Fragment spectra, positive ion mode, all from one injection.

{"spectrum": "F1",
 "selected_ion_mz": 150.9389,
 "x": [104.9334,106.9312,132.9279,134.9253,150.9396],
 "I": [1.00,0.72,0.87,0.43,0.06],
 "assignment": ["C2H2Br+ (loss of CH2O2)","","C3H2BrO+ (loss of H2O)","","precursor"]}
-> Ion C3H4BrO2+, likely [M+H]+ of C3H3BrO2; structure open. Eluted at 112 s.
Chance of each structure for C3H3BrO2 [M+H]+: 3-bromo-2E-acrylic acid, O=C(O)C=CBr (0.27); other (0.73)

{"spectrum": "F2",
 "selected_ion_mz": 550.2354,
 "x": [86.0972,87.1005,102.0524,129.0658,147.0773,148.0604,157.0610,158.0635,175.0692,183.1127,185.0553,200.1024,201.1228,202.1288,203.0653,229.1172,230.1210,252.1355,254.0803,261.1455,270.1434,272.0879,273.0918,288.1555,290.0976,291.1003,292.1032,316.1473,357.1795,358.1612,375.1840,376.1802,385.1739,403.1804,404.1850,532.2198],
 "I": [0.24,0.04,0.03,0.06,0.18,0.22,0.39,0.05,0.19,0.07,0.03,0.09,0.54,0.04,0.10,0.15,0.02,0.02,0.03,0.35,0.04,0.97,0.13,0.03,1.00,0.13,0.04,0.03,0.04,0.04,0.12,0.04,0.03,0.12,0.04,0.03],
 "assignment": ["C5H12N+","","","C5H9N2O2+","C5H11N2O3+","C5H10NO4+","C6H9N2O3+","","","C9H15N2O2+","","C8H14N3O3+","C9H17N2O3+","","","C8H15N5O3+•","","","","C11H21N2O5+","","C10H14N3O6+","","","","","","","","","","","","","",""]}
-> Ion C21H36N5O12+, likely [M+H]+ of C21H35N5O12; structure open. Class: Polypeptides. Eluted at 162 s.

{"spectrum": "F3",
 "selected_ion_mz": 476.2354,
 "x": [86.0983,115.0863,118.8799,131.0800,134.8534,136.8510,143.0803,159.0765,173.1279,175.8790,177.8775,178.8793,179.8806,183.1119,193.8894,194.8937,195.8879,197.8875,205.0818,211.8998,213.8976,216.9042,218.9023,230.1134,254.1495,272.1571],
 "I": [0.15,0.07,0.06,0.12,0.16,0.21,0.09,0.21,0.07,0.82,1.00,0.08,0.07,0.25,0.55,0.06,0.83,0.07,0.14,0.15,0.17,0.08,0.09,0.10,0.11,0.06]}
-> Small ions: 159.0765 C6H11N2O3+, 115.0863 C5H11N2O+. Formula: undetermined. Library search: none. Eluted at 157 s.

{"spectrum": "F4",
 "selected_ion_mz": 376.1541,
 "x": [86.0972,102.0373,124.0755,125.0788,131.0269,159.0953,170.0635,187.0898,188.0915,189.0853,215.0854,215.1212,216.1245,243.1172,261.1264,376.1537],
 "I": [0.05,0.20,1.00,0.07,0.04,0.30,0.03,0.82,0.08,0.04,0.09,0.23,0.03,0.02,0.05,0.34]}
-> Small ions: 86.0972 C5H12N+. Tentative formulas, best first: C15H26N3O6S+ (87% of fragment height). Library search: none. Eluted at 171 s.

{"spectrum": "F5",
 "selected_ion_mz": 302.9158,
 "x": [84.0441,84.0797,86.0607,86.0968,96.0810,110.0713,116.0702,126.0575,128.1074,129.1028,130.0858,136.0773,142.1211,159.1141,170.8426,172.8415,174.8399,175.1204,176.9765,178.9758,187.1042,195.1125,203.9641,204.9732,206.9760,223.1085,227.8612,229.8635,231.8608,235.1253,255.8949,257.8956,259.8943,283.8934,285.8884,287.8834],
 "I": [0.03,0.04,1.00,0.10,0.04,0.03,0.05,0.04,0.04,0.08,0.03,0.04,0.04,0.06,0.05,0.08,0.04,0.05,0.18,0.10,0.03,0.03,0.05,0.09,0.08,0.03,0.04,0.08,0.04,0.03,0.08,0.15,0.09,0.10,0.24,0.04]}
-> Losses from the precursor: CH3NO to 257.8956. Small ions: 86.0968 C5H12N+, 86.0607 C4H8NO+. Formula: undetermined. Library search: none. Eluted at 175 s.

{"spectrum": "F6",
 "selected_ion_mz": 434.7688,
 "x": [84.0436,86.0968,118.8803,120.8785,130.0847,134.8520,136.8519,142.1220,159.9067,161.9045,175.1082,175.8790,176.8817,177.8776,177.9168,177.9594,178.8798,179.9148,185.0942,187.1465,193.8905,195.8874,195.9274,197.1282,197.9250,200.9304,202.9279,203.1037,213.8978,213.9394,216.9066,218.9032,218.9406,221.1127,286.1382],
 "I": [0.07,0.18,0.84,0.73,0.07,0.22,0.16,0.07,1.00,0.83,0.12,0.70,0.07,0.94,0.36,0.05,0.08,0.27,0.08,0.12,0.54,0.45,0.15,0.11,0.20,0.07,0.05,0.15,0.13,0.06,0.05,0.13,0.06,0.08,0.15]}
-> Reads as inorganic or metal-containing ion. Eluted at 129 s.

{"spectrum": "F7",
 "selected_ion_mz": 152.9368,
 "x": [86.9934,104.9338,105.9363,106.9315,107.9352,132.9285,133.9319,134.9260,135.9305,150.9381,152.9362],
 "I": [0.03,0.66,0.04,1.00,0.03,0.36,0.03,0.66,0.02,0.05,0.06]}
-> Reads as inorganic or metal-containing ion. Eluted at 110 s.

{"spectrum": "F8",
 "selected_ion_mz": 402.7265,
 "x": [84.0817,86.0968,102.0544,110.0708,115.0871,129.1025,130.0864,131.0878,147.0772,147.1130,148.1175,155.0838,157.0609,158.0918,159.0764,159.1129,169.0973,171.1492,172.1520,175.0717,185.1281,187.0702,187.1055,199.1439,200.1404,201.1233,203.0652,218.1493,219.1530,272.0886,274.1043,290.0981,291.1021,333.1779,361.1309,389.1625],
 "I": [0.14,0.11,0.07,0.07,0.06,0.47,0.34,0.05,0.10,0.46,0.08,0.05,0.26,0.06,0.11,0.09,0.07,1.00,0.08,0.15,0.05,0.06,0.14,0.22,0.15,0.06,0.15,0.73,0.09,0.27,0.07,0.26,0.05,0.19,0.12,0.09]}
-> Small ions: 171.1492 C9H19N2O+, 169.0973 C8H13N2O2+, 159.1129 C7H15N2O2+, 159.0764 C6H11N2O3+, 157.0609 C6H9N2O3+, 147.1130 C6H15N2O2+, 147.0772 C5H11N2O3+, 130.0864 C6H12NO2+, 129.1025 C6H13N2O+, 115.0871 C5H11N2O+, 86.0968 C5H12N+. Formula: undetermined. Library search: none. Eluted at 181 s.

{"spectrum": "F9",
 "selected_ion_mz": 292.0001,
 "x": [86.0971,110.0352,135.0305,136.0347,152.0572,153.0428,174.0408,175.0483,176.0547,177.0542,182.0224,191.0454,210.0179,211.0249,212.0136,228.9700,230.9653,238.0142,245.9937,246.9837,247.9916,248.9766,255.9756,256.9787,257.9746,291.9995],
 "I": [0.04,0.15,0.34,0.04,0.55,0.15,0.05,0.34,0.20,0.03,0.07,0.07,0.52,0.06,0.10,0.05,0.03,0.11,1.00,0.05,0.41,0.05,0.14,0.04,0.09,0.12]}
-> Small ions: 135.0305 C5H3N4O+, 110.0352 C4H4N3O+. Formula: undetermined. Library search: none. Eluted at 159 s.

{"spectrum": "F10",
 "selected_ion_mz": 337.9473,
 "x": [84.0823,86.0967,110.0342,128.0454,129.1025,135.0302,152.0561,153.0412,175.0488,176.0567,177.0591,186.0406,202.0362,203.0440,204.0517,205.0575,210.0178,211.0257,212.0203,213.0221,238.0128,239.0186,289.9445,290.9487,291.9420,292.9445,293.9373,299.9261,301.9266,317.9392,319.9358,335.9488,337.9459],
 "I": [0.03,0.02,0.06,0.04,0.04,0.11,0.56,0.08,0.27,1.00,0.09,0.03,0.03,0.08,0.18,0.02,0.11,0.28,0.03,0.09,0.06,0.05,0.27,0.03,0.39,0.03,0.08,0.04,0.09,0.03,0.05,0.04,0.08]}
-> Losses from the precursor: CH2O2 to 291.9420, CH4S to 289.9445. Small ions: 135.0302 C5H3N4O+. Formula: undetermined. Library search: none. Eluted at 178 s.

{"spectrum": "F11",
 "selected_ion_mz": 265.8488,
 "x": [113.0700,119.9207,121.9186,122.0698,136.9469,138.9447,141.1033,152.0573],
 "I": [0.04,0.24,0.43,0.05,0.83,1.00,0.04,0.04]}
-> Reads as inorganic or metal-containing ion. Eluted at 116 s.

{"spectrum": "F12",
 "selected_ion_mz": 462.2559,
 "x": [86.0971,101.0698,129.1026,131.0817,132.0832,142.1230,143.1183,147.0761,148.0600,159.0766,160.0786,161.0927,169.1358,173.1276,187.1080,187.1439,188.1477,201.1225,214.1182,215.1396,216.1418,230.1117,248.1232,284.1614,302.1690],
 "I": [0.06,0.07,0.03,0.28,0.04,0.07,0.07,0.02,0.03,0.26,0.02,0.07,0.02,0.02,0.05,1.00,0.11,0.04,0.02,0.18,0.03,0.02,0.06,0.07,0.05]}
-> Small ions: 161.0927 C6H13N2O3+, 159.0766 C6H11N2O3+, 143.1183 C7H15N2O+, 142.1230 C8H16NO+, 131.0817 C5H11N2O2+, 86.0971 C5H12N+. Formula: undetermined. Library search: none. Eluted at 181 s.

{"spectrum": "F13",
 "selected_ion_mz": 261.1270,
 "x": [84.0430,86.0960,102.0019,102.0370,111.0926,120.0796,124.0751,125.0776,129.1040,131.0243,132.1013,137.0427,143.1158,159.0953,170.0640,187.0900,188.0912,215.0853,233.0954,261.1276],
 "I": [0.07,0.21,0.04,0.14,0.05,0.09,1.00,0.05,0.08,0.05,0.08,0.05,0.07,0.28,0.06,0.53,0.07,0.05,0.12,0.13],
 "assignment": ["","C5H12N+","C3H4NOS+","C4H8NS+","C6H11N2+","","C7H10NO+","","","","C6H14NO2+","C8H9S+","","C7H15N2S+","C8H12NOS+ (loss of C3H9NO2)","C8H15N2OS+ (loss of C3H6O2)","","C9H15N2O2S+ (loss of C2H6O)","C9H17N2O3S+ (loss of C2H4)","precursor"]}
-> Ion formula probably C11H21N2O3S+. Eluted at 179 s.

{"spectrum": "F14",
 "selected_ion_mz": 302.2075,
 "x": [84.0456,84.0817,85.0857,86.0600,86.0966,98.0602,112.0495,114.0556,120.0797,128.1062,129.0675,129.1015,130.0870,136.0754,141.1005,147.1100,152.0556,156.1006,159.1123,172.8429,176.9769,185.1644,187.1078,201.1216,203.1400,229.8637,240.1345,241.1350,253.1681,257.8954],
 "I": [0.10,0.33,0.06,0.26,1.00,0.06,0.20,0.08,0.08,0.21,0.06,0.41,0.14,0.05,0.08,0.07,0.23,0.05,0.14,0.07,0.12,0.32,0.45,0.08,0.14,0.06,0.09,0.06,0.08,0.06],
 "assignment": ["","C5H10N+","","C4H8NO+","C5H12N+","C5H8NO+","","C5H8NO2+","","C7H14NO+","","C6H13N2O+","C6H12NO2+","C8H10NO+","","","","","C7H15N2O2+","","","C10H21N2O+","C8H15N2O3+","","C9H19N2O3+ (loss of C5H9NO)","","C11H18N3O3+ (loss of C3H10O)","","",""]}
-> Ion C14H28N3O4+, likely [M+H]+ of C14H27N3O4; structure open. Eluted at 178 s.
Chance of each structure for C14H27N3O4 [M+H]+: CC(=O)NC(CC(C)C)C(=O)NC(CCCCN)C(=O)O (0.08); CCC(C)C(NC(C)=O)C(=O)NC(CCCCN)C(=O)O (in silico) (0.06); Val-Leu-Ala, CC(C)CC(NC(=O)C(N)C(C)C)C(=O)NC(C)C(=O)O (0.05); Ala-Ile-Val, CCC(C)C(NC(=O)C(C)N)C(=O)NC(C(=O)O)C(C)C (0.04); Ile-Val-Ala, CCC(C)C(N)C(=O)NC(C(=O)NC(C)C(=O)O)C(C)C (0.04); other (0.73)

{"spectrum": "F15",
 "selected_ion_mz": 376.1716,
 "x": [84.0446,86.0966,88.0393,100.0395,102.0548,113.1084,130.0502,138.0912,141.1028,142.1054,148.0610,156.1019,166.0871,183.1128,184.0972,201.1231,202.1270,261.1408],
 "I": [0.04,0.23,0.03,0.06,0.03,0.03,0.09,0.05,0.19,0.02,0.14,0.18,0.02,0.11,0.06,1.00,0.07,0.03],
 "assignment": ["","C5H12N+","","C4H6NO2+","","","C5H8NO3+","C8H12NO+","C7H13N2O+","","C5H10NO4+","C8H14NO2+","","C9H15N2O2+","C9H14NO3+","C9H17N2O3+","",""]}
-> Ion C15H26N3O8+, likely [M+H]+ of C15H25N3O8; structure open. Eluted at 141 s.
Chance of each structure for C15H25N3O8 [M+H]+: Asp-Ile-Glu, CCC(C)C(NC(=O)C(N)CC(=O)O)C(=O)NC(CCC(=O)O)C(=O)O (0.15); Asp-Leu-Glu, CC(C)CC(NC(=O)C(N)CC(=O)O)C(=O)NC(CCC(=O)O)C(=O)O (0.04); other (0.81)

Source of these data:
Organism: Asparagopsis taxiformis
MS platform: maXis
Preparation in this study: 50% methanol/water extracts of dried seaweed; LC-MS/MS on a Bruker maXis qTOF.
Sample: material: seaweed thallus; extract: 50% methanol/water
Project: Macroalgae samples from Kona, HI
Keywords: seaweed, macroalgae
